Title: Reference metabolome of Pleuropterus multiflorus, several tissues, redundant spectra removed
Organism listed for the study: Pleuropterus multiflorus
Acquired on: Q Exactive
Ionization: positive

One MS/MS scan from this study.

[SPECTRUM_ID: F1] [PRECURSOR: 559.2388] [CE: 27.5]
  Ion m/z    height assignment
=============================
  67.0551     1.000   C5H7+
  71.0500     0.550  C4H7O+
  79.0550     0.436   C6H7+
  81.0342     0.790  C5H5O+
  81.0706     0.490   C6H9+
 109.1016     0.771  C8H13+
 127.0391     0.570 C6H7O3+
 173.1177     0.443 C9H17O3+
 185.0447     0.810 C8H9O5+
 299.1487     0.578 C15H23O6+
END
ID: Ion formula probably C26H39O13+. (p = 0.86)
